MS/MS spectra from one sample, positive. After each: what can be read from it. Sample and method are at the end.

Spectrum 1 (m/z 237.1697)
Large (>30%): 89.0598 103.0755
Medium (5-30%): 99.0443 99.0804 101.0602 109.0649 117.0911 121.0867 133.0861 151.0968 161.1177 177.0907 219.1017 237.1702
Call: Ion C11H25O5+, likely [M+H]+ of C11H24O5; structure open. Likely class: Organooxygen compounds. A better scan would help confirm this. Retention 4.0 min.
Peaks:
m/z 89.0598 C4H9O2+
m/z 99.0443 C5H7O2+
m/z 99.0804 C6H11O+
m/z 101.0602 C5H9O2+
m/z 103.0755 C5H11O2+
m/z 109.0649 C7H9O+
m/z 117.0911 C6H13O2+
m/z 121.0867 C5H13O3+
m/z 133.0861 C6H13O3+
m/z 151.0968 C6H15O4+ (loss of C5H10O)
m/z 161.1177 C8H17O3+ (loss of C3H8O2)
m/z 237.1702 C11H25O5+ precursor

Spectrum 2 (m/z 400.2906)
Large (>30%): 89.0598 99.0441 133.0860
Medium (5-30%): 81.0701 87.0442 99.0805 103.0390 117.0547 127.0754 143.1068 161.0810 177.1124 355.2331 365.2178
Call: Ion C18H42NO8+, likely [M+NH4]+ of C18H38O8; structure open. Likely class: Organooxygen compounds. Retention 4.5 min.
Peaks:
m/z 81.0701 C6H9+
m/z 87.0442 C4H7O2+
m/z 89.0598 C4H9O2+
m/z 99.0441 C5H7O2+
m/z 99.0805 C6H11O+
m/z 103.0390 C4H7O3+
m/z 117.0547 C5H9O3+
m/z 127.0754 C7H11O2+
m/z 133.0860 C6H13O3+
m/z 143.1068 C8H15O2+
m/z 161.0810 C7H13O4+
m/z 177.1124 C8H17O4+
m/z 355.2331 C16H35O8+ (loss of C2H7N)

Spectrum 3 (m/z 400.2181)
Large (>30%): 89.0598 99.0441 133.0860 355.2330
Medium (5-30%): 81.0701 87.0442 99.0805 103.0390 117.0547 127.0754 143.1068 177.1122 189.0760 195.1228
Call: Ion C16H34NO10+, likely [M+NH4]+ of C16H30O10; structure open. Retention 4.4 min.
Candidates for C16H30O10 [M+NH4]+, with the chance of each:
O=C(O)CCOCCOCCOCCOCCOCCOCCC(=O)O: 0.14
not listed: 0.86
Peaks:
m/z 81.0701 C6H9+
m/z 87.0442 C4H7O2+
m/z 89.0598 C4H9O2+
m/z 99.0441 C5H7O2+
m/z 99.0805 C6H11O+
m/z 103.0390 C4H7O3+
m/z 117.0547 C5H9O3+
m/z 127.0754 C7H11O2+
m/z 133.0860 C6H13O3+
m/z 143.1068 C8H15O2+
m/z 177.1122 C8H17O4+
m/z 189.0760 C8H13O5+
m/z 195.1228 C8H19O5+

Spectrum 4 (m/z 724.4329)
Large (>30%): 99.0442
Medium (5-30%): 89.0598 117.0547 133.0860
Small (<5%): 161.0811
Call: Ion C31H66NO17+, likely [M+NH4]+ of C31H62O17; structure open. Retention 5.2 min.
Candidates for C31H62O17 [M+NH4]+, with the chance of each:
O=C(O)CCOCCOCCOCCOCCOCCOCCOCCOCCOCCOCCOCCOCCOCCOCCO: 0.12
O=C(CCOCCOCCOCCOCCOCCOCCOCCO)OCCOCCOCCOCCOCCOCCOCCO (in silico): 0.03
not listed: 0.85
Peaks:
m/z 89.0598 C4H9O2+
m/z 99.0442 C5H7O2+
m/z 117.0547 C5H9O3+
m/z 133.0860 C6H13O3+
m/z 161.0811 C7H13O4+

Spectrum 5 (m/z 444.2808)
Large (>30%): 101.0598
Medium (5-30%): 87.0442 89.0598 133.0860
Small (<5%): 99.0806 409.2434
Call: Tentatively CCOC(=O)CCOCCOCCOCCOCCOCCOCCOCCO (C19H38O10, [M+NH4]+). Retention 5.3 min.
Candidates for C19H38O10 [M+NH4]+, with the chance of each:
CCOC(=O)CCOCCOCCOCCOCCOCCOCCOCCO: 0.51
OCCOCCOCCOCCOCCOCCOCCOCCOCC1CO1: 0.04
CCOCCOCCOCCOCCOCCOCCOCCOCC(=O)OC: 0.04
not listed: 0.41
Peaks:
m/z 87.0442 C4H7O2+
m/z 89.0598 C4H9O2+
m/z 99.0806 C6H11O+
m/z 101.0598 C5H9O2+
m/z 133.0860 C6H13O3+
m/z 409.2434 C19H37O9+ (loss of H2O + NH3)

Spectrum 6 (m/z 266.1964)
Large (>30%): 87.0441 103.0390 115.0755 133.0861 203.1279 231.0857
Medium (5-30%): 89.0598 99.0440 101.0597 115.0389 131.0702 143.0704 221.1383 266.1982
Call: Ion C12H28NO5+, likely [M+NH4]+ of C12H24O5; structure open. Retention 3.1 min.
Peaks:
m/z 87.0441 C4H7O2+
m/z 89.0598 C4H9O2+
m/z 99.0440 C5H7O2+
m/z 101.0597 C5H9O2+
m/z 103.0390 C4H7O3+
m/z 115.0389 C5H7O3+
m/z 115.0755 C6H11O2+
m/z 131.0702 C6H11O3+
m/z 133.0861 C6H13O3+
m/z 143.0704 C7H11O3+
m/z 203.1279 C10H19O4+ (loss of C2H9NO)
m/z 221.1383 C10H21O5+ (loss of C2H7N)
m/z 266.1982 C12H28NO5+ precursor

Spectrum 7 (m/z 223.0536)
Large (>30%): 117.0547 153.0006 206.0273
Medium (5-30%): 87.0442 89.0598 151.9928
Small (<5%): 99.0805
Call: Ion C10H11N2O2S+, likely [M+H]+ of C10H10N2O2S; structure open. Retention 2.8 min.
Peaks:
m/z 87.0442 C4H7O2+
m/z 151.9928 C7H4O2S+•
m/z 153.0006 C7H5O2S+ (loss of C3H6N2)
m/z 206.0273 C10H8NO2S+ (loss of NH3)

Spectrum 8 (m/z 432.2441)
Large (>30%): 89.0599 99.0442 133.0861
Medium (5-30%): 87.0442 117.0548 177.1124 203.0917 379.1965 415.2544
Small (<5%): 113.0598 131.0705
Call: Ion formula probably C17H38NO11+. Retention 3.6 min.
Candidates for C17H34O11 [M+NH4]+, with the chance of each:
O=C(O)OCCOCCOCCOCCOCCOCCOCCOCCO: 0.49
not listed: 0.51
Peaks:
m/z 87.0442 C4H7O2+
m/z 89.0599 C4H9O2+
m/z 99.0442 C5H7O2+
m/z 113.0598 C6H9O2+
m/z 117.0548 C5H9O3+
m/z 131.0705 C6H11O3+
m/z 133.0861 C6H13O3+
m/z 177.1124 C8H17O4+
m/z 203.0917 C9H15O5+
m/z 379.1965 C17H31O9+ (loss of 2 H2O + NH3)

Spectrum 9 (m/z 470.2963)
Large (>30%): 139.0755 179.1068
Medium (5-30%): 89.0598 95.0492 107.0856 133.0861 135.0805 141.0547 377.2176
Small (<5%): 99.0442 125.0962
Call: Ion formula probably C21H44NO10+. This ion alone may not settle the call. Retention 5.2 min.
Peaks:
m/z 89.0598 C4H9O2+
m/z 95.0492 C6H7O+
m/z 99.0442 C5H7O2+
m/z 107.0856 C8H11+
m/z 125.0962 C8H13O+
m/z 133.0861 C6H13O3+
m/z 135.0805 C9H11O+
m/z 139.0755 C8H11O2+
m/z 141.0547 C7H9O3+
m/z 179.1068 C11H15O2+
m/z 377.2176 C18H33O8+ (loss of C3H11NO2)

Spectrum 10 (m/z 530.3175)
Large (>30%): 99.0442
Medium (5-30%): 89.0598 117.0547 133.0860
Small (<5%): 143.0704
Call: Tentatively C=CC(=O)OCCOCCOCCOCCOCCOCCOCCOCCOCCOCCO (C23H44O12, [M+NH4]+). Likely class: Carboxylic acids and derivatives. Retention 5.5 min.
Candidates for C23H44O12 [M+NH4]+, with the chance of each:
C=CC(=O)OCCOCCOCCOCCOCCOCCOCCOCCOCCOCCO: 0.64
not listed: 0.36
Peaks:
m/z 89.0598 C4H9O2+
m/z 99.0442 C5H7O2+
m/z 117.0547 C5H9O3+
m/z 133.0860 C6H13O3+
m/z 143.0704 C7H11O3+

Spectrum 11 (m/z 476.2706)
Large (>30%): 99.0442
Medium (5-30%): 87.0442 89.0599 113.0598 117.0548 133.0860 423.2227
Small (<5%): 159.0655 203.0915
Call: Ion C19H42NO12+, likely [M+NH4]+ of C19H38O12; structure open. A better scan would help confirm this. Retention 3.8 min.
Candidates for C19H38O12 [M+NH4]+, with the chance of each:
OCCOCCOCCOCCOCCOCCOCCOC1OCC(O)C(O)C1O (in silico): 0.10
not listed: 0.90
Peaks:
m/z 87.0442 C4H7O2+
m/z 89.0599 C4H9O2+
m/z 99.0442 C5H7O2+
m/z 113.0598 C6H9O2+
m/z 117.0548 C5H9O3+
m/z 133.0860 C6H13O3+
m/z 159.0655 C7H11O4+
m/z 203.0915 C9H15O5+
m/z 423.2227 C19H35O10+ (loss of 2 H2O + NH3)

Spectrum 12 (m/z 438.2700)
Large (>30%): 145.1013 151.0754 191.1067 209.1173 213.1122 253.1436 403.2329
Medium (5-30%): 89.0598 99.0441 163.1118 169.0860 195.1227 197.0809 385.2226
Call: Mass differences fit H2O + NH3 to 403.2329. Formula candidates: C20H40NO9+ 0.80. The first would be C20H36O9 as [M+NH4]+. Under C20H40NO9+: main product ions: 403.2329 C20H35O8+, 385.2226 C20H33O7+, 213.1122 C11H17O4+, 209.1173 C12H17O3+, 197.0809 C10H13O4+, 195.1227 C8H19O5+, 191.1067 C12H15O2+, 169.0860 C9H13O3+, 163.1118 C11H15O+, 151.0754 C9H11O2+, 145.1013 C11H13+, 99.0441 C5H7O2+, 89.0598 C4H9O2+. Retention 5.3 min.

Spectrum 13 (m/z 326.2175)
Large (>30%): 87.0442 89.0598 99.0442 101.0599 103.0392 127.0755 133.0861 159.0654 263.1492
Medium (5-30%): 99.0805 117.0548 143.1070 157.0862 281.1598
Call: Ion C14H32NO7+, likely [M+NH4]+ of C14H28O7; structure open. Retention 3.8 min.
Peaks:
m/z 87.0442 C4H7O2+
m/z 89.0598 C4H9O2+
m/z 99.0442 C5H7O2+
m/z 99.0805 C6H11O+
m/z 101.0599 C5H9O2+
m/z 103.0392 C4H7O3+
m/z 117.0548 C5H9O3+
m/z 127.0755 C7H11O2+
m/z 133.0861 C6H13O3+
m/z 143.1070 C8H15O2+
m/z 157.0862 C8H13O3+
m/z 159.0654 C7H11O4+
m/z 263.1492 C12H23O6+ (loss of C2H9NO)
m/z 281.1598 C12H25O7+ (loss of C2H7N)

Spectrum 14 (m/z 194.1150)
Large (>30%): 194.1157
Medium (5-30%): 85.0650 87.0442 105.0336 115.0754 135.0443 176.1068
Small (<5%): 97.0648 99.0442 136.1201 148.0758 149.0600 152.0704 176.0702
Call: Ion formula probably C9H17NNaO2+. This ion alone may not settle the call. Retention 4.3 min.

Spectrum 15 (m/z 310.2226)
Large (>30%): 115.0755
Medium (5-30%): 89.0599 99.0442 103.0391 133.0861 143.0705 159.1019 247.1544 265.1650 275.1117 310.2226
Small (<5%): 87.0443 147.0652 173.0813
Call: Formula candidates: C14H32NO6+ 0.80. The first would be C14H28O6 as [M+NH4]+. Under C14H32NO6+: fragment formulas: 265.1650 C12H25O6+, 247.1544 C12H23O5+, 159.1019 C8H15O3+, 147.0652 C6H11O4+, 143.0705 C7H11O3+, 133.0861 C6H13O3+, 115.0755 C6H11O2+, 103.0391 C4H7O3+, 99.0442 C5H7O2+, 89.0599 C4H9O2+, 87.0443 C4H7O2+. Retention 3.7 min.

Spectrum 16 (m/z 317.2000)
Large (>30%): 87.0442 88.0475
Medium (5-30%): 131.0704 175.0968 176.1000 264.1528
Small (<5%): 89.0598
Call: Fragments with one fitting formula: 87.0442 C4H7O2+. Retention 2.8 min.

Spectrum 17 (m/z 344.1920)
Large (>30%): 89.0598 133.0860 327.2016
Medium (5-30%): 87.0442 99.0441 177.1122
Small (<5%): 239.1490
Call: Fragments with one fitting formula: 133.0860 C6H13O3+, 99.0441 C5H7O2+, 89.0598 C4H9O2+, 87.0442 C4H7O2+. Retention 2.9 min.

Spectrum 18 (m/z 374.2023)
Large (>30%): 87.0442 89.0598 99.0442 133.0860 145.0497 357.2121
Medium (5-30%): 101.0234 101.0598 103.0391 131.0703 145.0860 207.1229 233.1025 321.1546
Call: Ion formula probably C14H32NO10+. Retention 3.0 min.
Peaks:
m/z 87.0442 C4H7O2+
m/z 89.0598 C4H9O2+
m/z 99.0442 C5H7O2+
m/z 101.0234 C4H5O3+
m/z 101.0598 C5H9O2+
m/z 103.0391 C4H7O3+
m/z 131.0703 C6H11O3+
m/z 133.0860 C6H13O3+
m/z 145.0497 C6H9O4+
m/z 145.0860 C7H13O3+
m/z 207.1229 C9H19O5+
m/z 321.1546 C14H25O8+ (loss of 2 H2O + NH3)

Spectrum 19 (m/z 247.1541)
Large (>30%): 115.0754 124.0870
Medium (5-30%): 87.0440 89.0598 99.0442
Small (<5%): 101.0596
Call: Ion C12H23O5+, likely [M+H]+ of C12H22O5; structure open. Retention 3.6 min.
Peaks:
m/z 87.0440 C4H7O2+
m/z 89.0598 C4H9O2+
m/z 99.0442 C5H7O2+
m/z 101.0596 C5H9O2+
m/z 115.0754 C6H11O2+

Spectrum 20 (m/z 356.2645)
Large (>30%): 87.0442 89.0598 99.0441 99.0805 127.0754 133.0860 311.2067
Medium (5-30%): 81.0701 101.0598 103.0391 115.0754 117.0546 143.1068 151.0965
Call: Ion C16H38NO7+, likely [M+NH4]+ of C16H34O7; structure open. Likely class: Organooxygen compounds. Retention 4.2 min.
Peaks:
m/z 81.0701 C6H9+
m/z 87.0442 C4H7O2+
m/z 89.0598 C4H9O2+
m/z 99.0441 C5H7O2+
m/z 99.0805 C6H11O+
m/z 101.0598 C5H9O2+
m/z 103.0391 C4H7O3+
m/z 115.0754 C6H11O2+
m/z 117.0546 C5H9O3+
m/z 127.0754 C7H11O2+
m/z 133.0860 C6H13O3+
m/z 143.1068 C8H15O2+
m/z 151.0965 C6H15O4+
m/z 311.2067 C14H31O7+ (loss of C2H7N)

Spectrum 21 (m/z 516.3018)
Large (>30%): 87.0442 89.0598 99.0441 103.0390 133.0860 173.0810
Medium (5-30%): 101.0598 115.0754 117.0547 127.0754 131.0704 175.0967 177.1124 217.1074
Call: Ion C22H46NO12+, likely [M+NH4]+ of C22H42O12; structure open. Retention 5.3 min.
Candidates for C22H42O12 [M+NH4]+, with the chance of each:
O=C(O)CCCCC(=O)OCCOCCOCCOCCOCCOCCOCCOCCO: 0.49
not listed: 0.51
Peaks:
m/z 87.0442 C4H7O2+
m/z 89.0598 C4H9O2+
m/z 99.0441 C5H7O2+
m/z 101.0598 C5H9O2+
m/z 103.0390 C4H7O3+
m/z 115.0754 C6H11O2+
m/z 117.0547 C5H9O3+
m/z 127.0754 C7H11O2+
m/z 131.0704 C6H11O3+
m/z 133.0860 C6H13O3+
m/z 173.0810 C8H13O4+
m/z 175.0967 C8H15O4+
m/z 177.1124 C8H17O4+
m/z 217.1074 C10H17O5+

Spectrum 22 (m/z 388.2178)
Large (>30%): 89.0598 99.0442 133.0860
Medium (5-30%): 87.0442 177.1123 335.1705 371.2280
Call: Ion formula probably C15H34NO10+. The call may need more than this one scan. Retention 3.3 min.
Peaks:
m/z 87.0442 C4H7O2+
m/z 89.0598 C4H9O2+
m/z 99.0442 C5H7O2+
m/z 133.0860 C6H13O3+
m/z 177.1123 C8H17O4+
m/z 335.1705 C15H27O8+ (loss of 2 H2O + NH3)

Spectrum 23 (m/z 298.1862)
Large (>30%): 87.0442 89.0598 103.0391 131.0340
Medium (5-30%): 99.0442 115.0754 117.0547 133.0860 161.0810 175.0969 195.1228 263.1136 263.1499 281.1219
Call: Ion formula probably C12H28NO7+. Retention 3.2 min.
Peaks:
m/z 87.0442 C4H7O2+
m/z 89.0598 C4H9O2+
m/z 99.0442 C5H7O2+
m/z 103.0391 C4H7O3+
m/z 115.0754 C6H11O2+
m/z 117.0547 C5H9O3+
m/z 131.0340 C5H7O4+
m/z 133.0860 C6H13O3+
m/z 161.0810 C7H13O4+
m/z 195.1228 C8H19O5+
m/z 263.1499 C12H23O6+ (loss of H2O + NH3)

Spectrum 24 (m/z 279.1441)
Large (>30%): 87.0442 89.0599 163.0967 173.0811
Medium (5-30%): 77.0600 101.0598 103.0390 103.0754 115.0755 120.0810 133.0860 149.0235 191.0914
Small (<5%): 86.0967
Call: Ion C12H23O7+, likely [M+H]+ of C12H22O7; structure open. Retention 3.9 min.
Peaks:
m/z 77.0600 C3H9O2+
m/z 87.0442 C4H7O2+
m/z 89.0599 C4H9O2+
m/z 101.0598 C5H9O2+
m/z 103.0390 C4H7O3+
m/z 103.0754 C5H11O2+
m/z 115.0755 C6H11O2+
m/z 133.0860 C6H13O3+
m/z 149.0235 C8H5O3+
m/z 163.0967 C7H15O4+
m/z 173.0811 C8H13O4+
m/z 191.0914 C8H15O5+ (loss of C4H8O2)

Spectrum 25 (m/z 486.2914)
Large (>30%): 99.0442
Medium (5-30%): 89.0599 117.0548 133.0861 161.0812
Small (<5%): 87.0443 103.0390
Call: Tentatively C=CC(=O)OCCOCCOCCOCCOCCOCCOCCOCCOCCO (C21H40O11, [M+NH4]+). Likely class: Carboxylic acids and derivatives. Retention 5.4 min.
Candidates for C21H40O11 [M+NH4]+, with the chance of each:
C=CC(=O)OCCOCCOCCOCCOCCOCCOCCOCCOCCO: 0.65
COC=C(C)C(=O)OCCOCCOCCOCCOCCOCCOCCOCCO: 0.06
not listed: 0.29
Peaks:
m/z 87.0443 C4H7O2+
m/z 89.0599 C4H9O2+
m/z 99.0442 C5H7O2+
m/z 103.0390 C4H7O3+
m/z 117.0548 C5H9O3+
m/z 133.0861 C6H13O3+
m/z 161.0812 C7H13O4+

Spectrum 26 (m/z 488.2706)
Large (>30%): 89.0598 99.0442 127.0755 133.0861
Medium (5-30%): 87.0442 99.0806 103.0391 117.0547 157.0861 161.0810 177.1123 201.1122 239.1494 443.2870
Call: Tentatively O=C(O)CCOCCOCCOCCOCCOCCOCCOCCOCCC(=O)O or a related isomer (C20H38O12, [M+NH4]+). Retention 4.9 min.
Candidates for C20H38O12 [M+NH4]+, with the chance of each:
O=C(O)CCOCCOCCOCCOCCOCCOCCOCCOCCC(=O)O: 0.14
O=C(CCC(=O)OCCOCCOCCOCCO)OCCOCCOCCOCCO: 0.03
not listed: 0.83
Peaks:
m/z 87.0442 C4H7O2+
m/z 89.0598 C4H9O2+
m/z 99.0442 C5H7O2+
m/z 99.0806 C6H11O+
m/z 103.0391 C4H7O3+
m/z 117.0547 C5H9O3+
m/z 127.0755 C7H11O2+
m/z 133.0861 C6H13O3+
m/z 157.0861 C8H13O3+
m/z 161.0810 C7H13O4+
m/z 177.1123 C8H17O4+
m/z 201.1122 C10H17O4+
m/z 239.1494 C10H23O6+

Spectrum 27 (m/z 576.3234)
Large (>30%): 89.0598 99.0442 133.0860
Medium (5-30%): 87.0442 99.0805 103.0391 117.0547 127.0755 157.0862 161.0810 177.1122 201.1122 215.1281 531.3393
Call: Ion C24H50NO14+, likely [M+NH4]+ of C24H46O14; structure open. Retention 5.3 min.
Peaks:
m/z 87.0442 C4H7O2+
m/z 89.0598 C4H9O2+
m/z 99.0442 C5H7O2+
m/z 99.0805 C6H11O+
m/z 103.0391 C4H7O3+
m/z 117.0547 C5H9O3+
m/z 127.0755 C7H11O2+
m/z 133.0860 C6H13O3+
m/z 157.0862 C8H13O3+
m/z 161.0810 C7H13O4+
m/z 177.1122 C8H17O4+
m/z 201.1122 C10H17O4+
m/z 215.1281 C11H19O4+

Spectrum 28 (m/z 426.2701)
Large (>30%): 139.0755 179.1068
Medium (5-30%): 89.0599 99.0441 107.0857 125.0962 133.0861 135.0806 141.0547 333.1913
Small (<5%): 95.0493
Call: Ion formula probably C19H40NO9+. This ion alone may not settle the call. Retention 5.0 min.
Peaks:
m/z 89.0599 C4H9O2+
m/z 95.0493 C6H7O+
m/z 99.0441 C5H7O2+
m/z 107.0857 C8H11+
m/z 125.0962 C8H13O+
m/z 133.0861 C6H13O3+
m/z 135.0806 C9H11O+
m/z 139.0755 C8H11O2+
m/z 141.0547 C7H9O3+
m/z 179.1068 C11H15O2+
m/z 333.1913 C16H29O7+ (loss of C3H11NO2)

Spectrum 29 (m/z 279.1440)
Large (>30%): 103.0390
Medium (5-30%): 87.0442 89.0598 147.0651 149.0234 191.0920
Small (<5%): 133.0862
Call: Ion C12H23O7+, likely [M+H]+ of C12H22O7; structure open. Retention 2.8 min.
Candidates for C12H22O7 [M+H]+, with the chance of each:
1,4,7,10,13,16-hexaoxacyclooctadecan-2-one, O=C1COCCOCCOCCOCCOCCO1: 0.44
C1=COCCOOCCOCCOCCOCCO1 (in silico): 0.03
not listed: 0.53
Peaks:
m/z 87.0442 C4H7O2+
m/z 89.0598 C4H9O2+
m/z 103.0390 C4H7O3+
m/z 133.0862 C6H13O3+
m/z 147.0651 C6H11O4+
m/z 149.0234 C8H5O3+
m/z 191.0920 C8H15O5+ (loss of C4H8O2)

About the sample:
Source given for the study: environmental samples
MS platform: Q Exactive
Study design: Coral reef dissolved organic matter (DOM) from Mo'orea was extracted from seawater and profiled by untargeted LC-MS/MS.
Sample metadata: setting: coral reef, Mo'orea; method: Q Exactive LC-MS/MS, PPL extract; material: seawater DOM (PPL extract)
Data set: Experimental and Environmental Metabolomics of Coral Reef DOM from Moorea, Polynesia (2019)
